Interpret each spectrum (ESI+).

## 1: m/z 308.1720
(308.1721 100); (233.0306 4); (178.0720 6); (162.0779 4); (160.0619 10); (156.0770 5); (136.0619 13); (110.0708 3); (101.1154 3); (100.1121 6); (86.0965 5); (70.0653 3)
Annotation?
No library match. Candidate ion formulas, none certain: C14H22N5O3+ 0.16. Low-mass fragments fit 160.0619 C7H6N5+, 156.0770 C6H10N3O2+, 136.0619 C5H6N5+, 110.0708 C5H8N3+, 100.1121 C6H14N+, 86.0965 C5H12N+, 70.0653 C4H8N+. RT = 130 s

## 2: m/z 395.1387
(395.1379 100) [C17H23N4O5S+ precursor]; (279.0906 12) [C12H15N4O2S+]; (272.0586 14) [C11H14NO5S+]; (208.0969 9) [C11H14NO3+]; (204.0437 51); (156.0117 23) [C6H6NO2S+]; (124.0869 29) [C6H10N3+]; (124.0394 8) [C6H6NO2+]; (117.0544 15) [C5H9O3+]; (108.0442 12) [C6H6NO+]; (99.0439 33) [C5H7O2+]; (94.0651 18) [C6H8N+]; (92.0496 5) [C6H6N+]; (86.0965 8) [C5H12N+]
Best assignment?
Ion C17H23N4O5S+, likely [M+H]+ of C17H22N4O5S; structure open. A better scan would help confirm this. RT = 147 s.
Structure candidates for C17H22N4O5S [M+H]+, most likely first: Cc1cc(C)nc(NS(=O)(=O)c2ccc(NC3CC(O)C(CO)O3)cc2)n1 (in silico): 14%; none of these: 86%

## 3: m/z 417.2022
(417.2024 100) [C22H29N2O6+ precursor]; (400.1749 42) [C22H26NO6+ loss of NH3]; (329.1000 6); (287.0919 16) [C16H15O5+]; (269.0825 7); (257.0809 11) [C15H13O4+]; (148.0518 12) [C9H8O2+•]; (147.0442 8) [C9H7O2+]; (127.1227 9) [C7H15N2+]; (89.1072 8) [C4H13N2+]; (86.0965 11) [C5H12N+]; (84.0809 18) [C5H10N+]; (72.0811 91) [C4H10N+]; (70.0654 8) [C4H8N+]
What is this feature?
Ion C22H29N2O6+, likely [M+H]+ of C22H28N2O6; structure open. A better scan would help confirm this. RT = 159 s.
Structure candidates for C22H28N2O6 [M+H]+, most likely first: O=C(CCc1ccc(O)c(O)c1)NCCCCNC(=O)CCc1ccc(O)c(O)c1 (in silico): 16%; O=C(CCc1ccc(O)cc1O)NCCCCNC(=O)CCc1ccc(O)cc1O: 4%; none of these: 80%

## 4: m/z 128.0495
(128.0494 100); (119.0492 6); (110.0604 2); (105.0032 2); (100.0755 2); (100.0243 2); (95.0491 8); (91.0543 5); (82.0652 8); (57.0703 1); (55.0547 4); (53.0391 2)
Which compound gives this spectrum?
Best ion formula, uncertain: C9H6N+. This ion alone may not settle the call. RT = 161 s

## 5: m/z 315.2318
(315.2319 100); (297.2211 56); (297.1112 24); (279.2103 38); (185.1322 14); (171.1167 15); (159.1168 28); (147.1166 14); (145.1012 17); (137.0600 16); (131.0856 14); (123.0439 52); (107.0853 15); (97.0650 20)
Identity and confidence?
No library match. No confident formula. Precursor loses H2O to 297.2211, 2 H2O to 279.2103. Low-mass fragments fit 171.1167 C13H15+, 159.1168 C12H15+, 145.1012 C11H13+, 137.0600 C8H9O2+, 131.0856 C10H11+, 123.0439 C7H7O2+, 107.0853 C8H11+, 97.0650 C6H9O+. RT = 153 s

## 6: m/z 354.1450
(354.1444 30) [C19H20N3O4+ precursor]; (310.1549 31) [C18H20N3O2+ loss of CO2]; (293.1285 29) [C18H17N2O2+ loss of CH3NO2]; (292.1445 27) [C18H18N3O+ loss of CH2O3]; (281.1281 63) [C17H17N2O2+ loss of C2H3NO2]; (275.1176 38) [C18H15N2O+ loss of CH5NO3]; (225.0869 59) [C10H13N2O4+]; (207.0764 26) [C10H11N2O3+]; (163.0866 41) [C9H11N2O+]; (152.0704 94) [C8H10NO2+]; (150.0549 100) [C8H8NO2+]; (148.1119 30) [C10H14N+]; (130.0650 66) [C9H8N+]; (110.0712 19) [C5H8N3+]
What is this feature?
Ion C19H20N3O4+, likely [M+H]+ of C19H19N3O4; structure open. RT = 154 s.
Structure candidates for C19H19N3O4 [M+H]+, most likely first: Cc1ncc(CO)c(C2NC(C(=O)O)Cc3c2[nH]c2ccccc32)c1O: 46%; Cc1ncc(CO)c(C=NC(Cc2c[nH]c3ccccc23)C(=O)O)c1O: 9%; O=C(O)C1=CC(=CC=NC(Cc2c[nH]c3ccccc23)C(=O)O)CCN1: 3%; none of these: 42%

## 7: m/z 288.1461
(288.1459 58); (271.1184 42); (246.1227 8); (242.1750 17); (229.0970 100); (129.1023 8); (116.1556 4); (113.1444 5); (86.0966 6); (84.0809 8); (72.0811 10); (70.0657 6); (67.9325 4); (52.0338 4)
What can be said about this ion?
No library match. Candidate ion formulas, none certain: C14H18N5O2+ 0.70. The first would be C14H17N5O2 as [M+H]+. Under C14H18N5O2+: assigned ions: 271.1184 C14H15N4O2+, 246.1227 C13H16N3O2+, 229.0970 C13H13N2O2+, 129.1023 C6H13N2O+, 86.0966 C5H12N+, 84.0809 C5H10N+, 72.0811 C4H10N+, 70.0657 C4H8N+. Precursor loses NH3 to 271.1184. RT = 134 s

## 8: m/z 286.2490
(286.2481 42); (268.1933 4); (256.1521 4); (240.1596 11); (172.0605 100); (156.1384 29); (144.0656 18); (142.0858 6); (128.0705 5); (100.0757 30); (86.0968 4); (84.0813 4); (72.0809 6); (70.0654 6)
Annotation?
Ion formula C15H32N3O2+; adduct and structure open. A better scan would help confirm this. Much of the strong signal is not assigned to this ion. RT = 148 s

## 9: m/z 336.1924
(290.2065 7); (261.1602 9) [C15H21N2O2+ loss of C2H5NO2]; (233.1638 47) [C14H21N2O+]; (189.1240 8) [C8H17N2O3+]; (164.0698 6) [C9H10NO2+]; (152.0558 8); (136.0300 6); (120.0806 100) [C8H10N+]; (114.1271 8) [C7H16N+]; (86.0965 53) [C5H12N+]
What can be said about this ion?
[M+H]+ of C17H25N3O4; a weak lead is Phe-Leu-Gly, CC(C)CC(NC(=O)C(N)Cc1ccccc1)C(=O)NCC(=O)O or something close to it. RT = 139 s.
Structure candidates for C17H25N3O4 [M+H]+, most likely first: Phe-Leu-Gly, CC(C)CC(NC(=O)C(N)Cc1ccccc1)C(=O)NCC(=O)O: 13%; Phe-Ile-Gly, CCC(C)C(NC(=O)C(N)Cc1ccccc1)C(=O)NCC(=O)O: 8%; none of these: 79%

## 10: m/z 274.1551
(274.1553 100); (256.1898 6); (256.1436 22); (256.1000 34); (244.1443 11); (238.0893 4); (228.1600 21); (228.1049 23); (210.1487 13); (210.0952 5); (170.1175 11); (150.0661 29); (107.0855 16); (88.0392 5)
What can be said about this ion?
Ion C15H20N3O2+, likely [M+H]+ of C15H19N3O2; structure open. RT = 139 s

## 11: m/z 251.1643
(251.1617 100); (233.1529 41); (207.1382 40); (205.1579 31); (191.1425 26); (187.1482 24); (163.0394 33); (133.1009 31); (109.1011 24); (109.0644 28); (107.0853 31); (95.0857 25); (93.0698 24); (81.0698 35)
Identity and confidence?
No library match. No confident formula. Precursor loses H2O to 233.1529, CH2O2 to 205.1579, C2H4O2 to 191.1425, CH2O2 + H2O to 187.1482. Low-mass fragments fit 109.1011 C8H13+, 109.0644 C7H9O+, 107.0853 C8H11+, 95.0857 C7H11+, 93.0698 C7H9+, 81.0698 C6H9+. RT = 142 s

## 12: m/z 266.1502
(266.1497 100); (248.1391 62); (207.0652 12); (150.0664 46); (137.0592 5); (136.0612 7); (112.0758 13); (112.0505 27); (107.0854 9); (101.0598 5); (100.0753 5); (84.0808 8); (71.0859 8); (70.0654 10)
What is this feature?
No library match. Candidate ion formulas, none certain: C13H20N3O3+ 0.76. The first would be C13H19N3O3 as [M+H]+. Under C13H20N3O3+: assigned ions: 248.1391 C13H18N3O2+, 150.0664 C7H8N3O+, 137.0592 C8H9O2+, 112.0758 C6H10NO+, 112.0505 C4H6N3O+, 107.0854 C8H11+, 101.0598 C5H9O2+, 100.0753 C5H10NO+, 84.0808 C5H10N+, 71.0859 C5H11+, 70.0654 C4H8N+. Precursor loses H2O to 248.1391. RT = 159 s

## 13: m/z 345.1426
(345.1418 100) [C16H22N2NaO5+ precursor]; (327.1315 5) [C16H20N2NaO4+ loss of H2O]; (299.1277 6); (281.1152 6); (253.1224 4); (222.0739 7) [C9H13NNaO4+]; (209.1329 6); (204.0632 22) [C9H11NNaO3+]; (181.0852 3) [C10H13O3+]; (137.0599 3) [C8H9O2+]; (137.0228 4) [C7H5O3+]; (86.0965 4) [C5H12N+]; (84.0806 3) [C5H10N+]; (70.0654 5) [C4H8N+]
Identity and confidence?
Best ion formula, uncertain: C16H22N2NaO5+. This ion alone may not settle the call. RT = 152 s

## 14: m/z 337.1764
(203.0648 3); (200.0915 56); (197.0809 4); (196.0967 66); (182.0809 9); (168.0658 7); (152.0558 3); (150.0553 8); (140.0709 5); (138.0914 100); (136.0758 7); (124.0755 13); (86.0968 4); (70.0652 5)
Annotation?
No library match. Candidate ion formulas, none certain: C17H25N2O5+ 0.09. Low-mass fragments fit 168.0658 C8H10NO3+, 140.0709 C7H10NO2+, 138.0914 C8H12NO+, 136.0758 C8H10NO+, 124.0755 C7H10NO+, 70.0652 C4H8N+. RT = 158 s

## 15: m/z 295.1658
(278.1378 6) [C15H20NO4+ loss of NH3]; (207.0653 100) [C11H11O4+ loss of C4H12N2]; (195.0660 3); (175.0390 38); (162.0407 4); (147.0438 12) [C9H7O2+]; (119.0493 6) [C8H7O+]; (109.0322 3); (92.0888 3); (87.9785 3); (86.0965 6) [C5H12N+]; (72.0810 3); (68.9801 3)
Best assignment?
Tentatively Sinapoylputrescine, COc1cc(C=CC(=O)NCCCCN)cc(OC)c1O (C15H22N2O4, [M+H]+). Likely class: Phenols. RT = 133 s.
Structure candidates for C15H22N2O4 [M+H]+, most likely first: Sinapoylputrescine, COc1cc(C=CC(=O)NCCCCN)cc(OC)c1O: 70%; none of these: 30%

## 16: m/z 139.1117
(139.1117 100) [C9H15O+ precursor]; (131.9742 15); (121.1014 21); (116.9654 39); (113.9638 39); (97.0647 16) [C6H9O+ loss of C3H6]; (95.0856 21) [C7H11+ loss of C2H4O]; (93.0699 30) [C7H9+ loss of C2H6O]; (79.0544 16) [C6H7+ loss of C3H8O]; (72.9373 20); (71.0495 25) [C4H7O+ loss of C5H8]; (69.0702 30) [C5H9+ loss of C4H6O]; (69.0337 16) [C4H5O+ loss of C5H10]; (56.9653 28)
What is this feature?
Ion formula C9H15O+; adduct and structure open. RT = 129 s.
Structure candidates, most likely first: Trans,cis-2,6-Nonadienal, CCC=CCCC=CC=O as [M+H]+: 10%; 4-Hydroxynonenal, CCCCCC(O)C=CC=O as [M+H-H2O]+: 5%; 2-prop-2-enylcyclohexan-1-one, C=CCC1CCCCC1=O as [M+H]+: 3%; none of these: 82%

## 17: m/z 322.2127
(322.2133 100) [C17H28N3O3+ precursor]; (304.1270 5); (258.1211 5); (237.1596 64) [C13H21N2O2+ loss of C4H7NO]; (152.1069 38) [C9H14NO+]; (136.0619 5); (129.1023 4) [C6H13N2O+]; (124.0757 60) [C7H10NO+]; (120.0808 3) [C8H10N+]; (98.0601 48) [C5H8NO+]; (96.0810 2); (86.0966 3) [C5H12N+]; (72.0812 4) [C4H10N+]; (70.0655 4) [C4H8N+]
Best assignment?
Best ion formula, uncertain: C17H28N3O3+. RT = 151 s.
Structure candidates for C17H27N3O3 [M+H]+, most likely first: O=C1CCCN1CCC(CCN1CCCC1=O)N1CCCC1=O (in silico): 14%; none of these: 86%

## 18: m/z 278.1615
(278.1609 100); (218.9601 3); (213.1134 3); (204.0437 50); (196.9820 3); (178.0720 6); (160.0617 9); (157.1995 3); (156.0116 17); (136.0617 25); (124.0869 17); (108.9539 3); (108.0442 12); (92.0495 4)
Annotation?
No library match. No confident formula. Low-mass fragments fit 160.0617 C7H6N5+, 136.0617 C5H6N5+, 124.0869 C6H10N3+, 92.0495 C6H6N+. RT = 137 s

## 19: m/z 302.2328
(302.2324 85) [C16H32NO4+ precursor]; (285.1235 23); (284.2217 56) [C16H30NO3+ loss of H2O]; (188.1280 100) [C9H18NO3+]; (170.0600 17); (159.0918 60); (156.1383 21) [C9H18NO+]; (132.0807 15) [C9H10N+]; (116.0710 11) [C5H10NO2+]; (111.0808 9) [C7H11O+]; (93.0699 16) [C7H9+]; (70.0654 18) [C4H8N+]; (67.0548 9) [C5H7+]; (60.0448 51) [C2H6NO+]
Identity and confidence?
Best ion formula, uncertain: C16H32NO4+. RT = 150 s.
Structure candidates for C16H31NO4 [M+H]+, most likely first: CCCCCC(=O)CC1C(O)C(O)C(CO)N1CCCC: 15%; none of these: 85%

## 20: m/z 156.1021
(156.1020 100) [C8H14NO2+ precursor]; (139.0749 12) [C8H11O2+ loss of NH3]; (138.0914 18) [C8H12NO+ loss of H2O]; (128.1434 16); (126.0913 14) [C7H12NO+ loss of CH2O]; (114.9663 8); (113.9637 9); (110.0965 9) [C7H12N+ loss of CH2O2]; (110.0714 68); (97.0649 16) [C6H9O+ loss of C2H5NO]; (95.0855 19) [C7H11+ loss of CH3NO2]; (93.0697 8) [C7H9+ loss of CH5NO2]; (72.9373 10); (69.0702 22) [C5H9+ loss of C3H5NO2]
Best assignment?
Ion C8H14NO2+, likely [M+H]+ of C8H13NO2; structure open. RT = 133 s

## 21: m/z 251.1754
(251.1755 100) [C14H23N2O2+ precursor]; (239.1713 3); (234.1122 3); (210.0698 6); (176.2046 3); (163.0387 15); (151.1228 12) [C9H15N2+]; (148.9024 2); (147.0798 3) [C10H11O+]; (137.0600 6) [C8H9O2+]; (120.0809 5) [C8H10N+]; (109.0651 4) [C7H9O+]; (81.0698 3) [C6H9+]; (72.0811 4) [C4H10N+]
Annotation?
Ion formula C14H23N2O2+; adduct and structure open. This ion alone may not settle the call. RT = 129 s

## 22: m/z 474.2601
(474.2595 51) [C25H36N3O6+ precursor]; (293.1861 2); (236.1281 7) [C13H18NO3+ (*CCCCNC(=O)CCc1ccc(O)c(O)c1)]; (222.1125 100) [C12H16NO3+ (*CCCNC(=O)CCc1ccc(O)c(O)c1)]; (165.0546 18) [C9H9O3+ (*C(=O)CCc1ccc(O)c(O)c1)]; (123.0439 11) [C7H7O2+ (*Cc1ccc(O)c(O)c1)]; (100.0757 3); (72.0810 5) [C4H10N+]
Which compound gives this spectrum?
Likely Di-dihydrocaffeoyl spermidine, O=C(CCc1ccc(O)c(O)c1)NCCCCNCCCNC(=O)CCc1ccc(O)c(O)c1 (C25H35N3O6, [M+H]+). RT = 144 s.
Structure candidates for C25H35N3O6 [M+H]+, most likely first: Di-dihydrocaffeoyl spermidine, O=C(CCc1ccc(O)c(O)c1)NCCCCNCCCNC(=O)CCc1ccc(O)c(O)c1: 82%; NCCCCN(CCCNC(=O)CCc1ccc(O)c(O)c1)C(=O)CCc1ccc(O)c(O)c1: 6%; NCCCNCCCCN(C(=O)CCc1ccc(O)c(O)c1)C(=O)CCc1ccc(O)c(O)c1: 3%; NCCCN(CCCCNC(=O)CCc1ccc(O)c(O)c1)C(=O)CCc1ccc(O)c(O)c1: 3%; none of these: 6%

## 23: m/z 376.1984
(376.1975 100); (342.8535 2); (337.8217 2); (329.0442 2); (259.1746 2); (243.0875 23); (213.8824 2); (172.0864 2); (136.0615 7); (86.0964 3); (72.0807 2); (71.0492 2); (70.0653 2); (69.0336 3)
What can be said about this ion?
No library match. Candidate ion formulas, none certain: C18H26N5O4+ 0.08. Low-mass fragments fit 172.0864 C10H10N3+, 136.0615 C5H6N5+, 86.0964 C5H12N+, 72.0807 C4H10N+, 71.0492 C4H7O+, 70.0653 C4H8N+, 69.0336 C4H5O+. RT = 150 s

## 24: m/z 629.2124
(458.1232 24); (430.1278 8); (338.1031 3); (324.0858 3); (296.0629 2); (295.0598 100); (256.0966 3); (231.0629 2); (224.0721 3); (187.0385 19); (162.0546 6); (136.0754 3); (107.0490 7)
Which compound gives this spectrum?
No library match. Candidate ion formulas, none certain: C34H33N2O10+ 0.35. Low-mass fragments fit 107.0490 C7H7O+. RT = 152 s

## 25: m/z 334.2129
(334.2126 92) [C18H28N3O3+ precursor]; (321.8778 5); (319.7737 4); (249.1599 51) [C14H21N2O2+ loss of C4H7NO]; (246.7817 4); (164.1069 87) [C10H14NO+]; (153.0788 9); (136.0755 6) [C8H10NO+]; (123.0439 8) [C7H7O2+]; (119.8451 4); (86.0601 100) [C4H8NO+]; (72.0810 4) [C4H10N+]
What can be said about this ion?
Ion C18H28N3O3+, likely [M+H]+ of C18H27N3O3; structure open. RT = 149 s

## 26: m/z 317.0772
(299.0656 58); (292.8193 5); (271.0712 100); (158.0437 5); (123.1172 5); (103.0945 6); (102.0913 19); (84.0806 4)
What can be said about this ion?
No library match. Candidate ion formulas, none certain: C15H13N2O6+ 0.84. The first would be C15H12N2O6 as [M+H]+. Under C15H13N2O6+: fragment formulas: 299.0656 C15H11N2O5+, 271.0712 C14H11N2O4+, 158.0437 C6H8NO4+. Precursor loses H2O to 299.0656, CH2O2 to 271.0712. RT = 131 s

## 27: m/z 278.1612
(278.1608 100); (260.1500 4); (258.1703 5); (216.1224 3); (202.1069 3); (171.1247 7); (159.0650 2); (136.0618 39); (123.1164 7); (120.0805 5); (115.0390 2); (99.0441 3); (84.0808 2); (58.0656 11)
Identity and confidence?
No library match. Candidate ion formulas, none certain: C13H20N5O2+ 0.73. The first would be C13H19N5O2 as [M+H]+. Under C13H20N5O2+: main product ions: 260.1500 C13H18N5O+, 171.1247 C7H15N4O+, 136.0618 C5H6N5+, 123.1164 C9H15+, 120.0805 C8H10N+, 99.0441 C5H7O2+, 84.0808 C5H10N+, 58.0656 C3H8N+. RT = 163 s

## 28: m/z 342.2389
(342.2378 100) [C17H32N3O4+ precursor]; (324.2259 17); (310.2117 21) [C16H28N3O3+ loss of CH4O]; (292.2014 51) [C16H26N3O2+ loss of CH6O2]; (233.1645 72) [C14H21N2O+]; (229.1539 26) [C11H21N2O3+]; (215.1545 16) [C14H19N2+]; (177.0546 21) [C10H9O3+]; (154.0973 21) [C7H12N3O+]; (134.0964 21) [C9H12N+]; (133.0760 44) [C8H9N2+]; (95.0604 23) [C5H7N2+]; (86.0965 28) [C5H12N+]; (70.0655 28) [C4H8N+]
Annotation?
Ion C17H32N3O4+, likely [M+H]+ of C17H31N3O4; structure open. RT = 160 s

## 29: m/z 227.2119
(227.2117 67) [C13H27N2O+ precursor]; (156.1383 100) [C9H18NO+ loss of C4H9N]; (112.1118 2); (99.0804 3); (86.0966 15) [C5H12N+]; (84.0809 3)
Identity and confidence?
Ion C13H27N2O+, likely [M+H]+ of C13H26N2O; structure open. RT = 144 s

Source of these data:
Source given for the study: environmental samples
Acquired on: Q Exactive
Method: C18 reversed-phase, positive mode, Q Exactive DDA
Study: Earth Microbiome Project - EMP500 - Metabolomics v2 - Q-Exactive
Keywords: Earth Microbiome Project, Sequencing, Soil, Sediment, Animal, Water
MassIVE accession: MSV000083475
